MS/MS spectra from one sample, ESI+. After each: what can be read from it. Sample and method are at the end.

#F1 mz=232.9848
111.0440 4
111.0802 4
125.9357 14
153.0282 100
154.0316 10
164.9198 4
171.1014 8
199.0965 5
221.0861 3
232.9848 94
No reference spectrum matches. No formula scored well. Precursor loses SO3 to 153.0282. It comes off at 2.2 min.

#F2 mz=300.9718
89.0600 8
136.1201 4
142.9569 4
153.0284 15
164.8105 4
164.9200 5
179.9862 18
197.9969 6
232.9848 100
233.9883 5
Likely inorganic or metal-containing ion. Confidence 0.80. It comes off at 2.2 min.

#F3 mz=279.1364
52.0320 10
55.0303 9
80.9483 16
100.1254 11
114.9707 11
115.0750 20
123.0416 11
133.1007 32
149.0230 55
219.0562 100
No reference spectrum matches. Ranked ion formulas (unconfirmed): C11H23N2O4S+, score 0.50. If right, neutral C11H22N2O4S, [M+H]+. If C11H23N2O4S+: fragments: 149.0230 C8H5O3+, 133.1007 C10H13+, 115.0750 C6H11O2+. It comes off at 2.2 min.

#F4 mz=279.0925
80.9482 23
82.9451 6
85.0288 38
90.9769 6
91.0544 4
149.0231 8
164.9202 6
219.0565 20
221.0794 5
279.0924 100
Best ion formula, uncertain: C18H16OP+. This scan alone may not settle the call. It comes off at 2.3 min.

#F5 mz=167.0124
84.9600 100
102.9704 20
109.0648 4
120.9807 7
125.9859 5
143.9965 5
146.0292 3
Likely inorganic or metal-containing ion. Confidence 0.80. It comes off at 2.3 min.

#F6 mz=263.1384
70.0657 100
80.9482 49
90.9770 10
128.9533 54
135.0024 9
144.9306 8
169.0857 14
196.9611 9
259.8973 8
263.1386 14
Likely Prolylyphenylalanine, O=C(O)C(Cc1ccccc1)NC(=O)C1CCCN1 or a close isomer (C14H18N2O3, [M+H]+). Class: Carboxylic acids and derivatives. Confidence 0.74. It comes off at 2.3 min.
Chance of each structure for C14H18N2O3 [M+H]+: Prolylyphenylalanine, O=C(O)C(Cc1ccccc1)NC(=O)C1CCCN1: 0.74; other: 0.26
Annotated peaks: m/z 70.0657 C4H8N+; m/z 169.0857 C9H13O3+ loss of C5H6N2; m/z 263.1386 C14H19N2O3+ precursor

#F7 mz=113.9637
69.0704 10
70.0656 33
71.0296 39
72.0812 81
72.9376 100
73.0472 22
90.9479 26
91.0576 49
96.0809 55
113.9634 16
Reads as iron adduct ion (FeC2H4NO+). This scan alone may not settle the call. Confidence 0.95. It comes off at 2.3 min.

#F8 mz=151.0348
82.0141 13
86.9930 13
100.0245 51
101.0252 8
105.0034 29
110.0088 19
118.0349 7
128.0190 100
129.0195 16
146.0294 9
Reads as magnesium adduct ion (MgC5H7N2O2+). Confidence 0.79. It comes off at 2.3 min.

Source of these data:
Sample origin: Homo sapiens
MS platform: Q Exactive
Material: blood plasma
Project: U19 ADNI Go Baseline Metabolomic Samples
Keywords: plasma
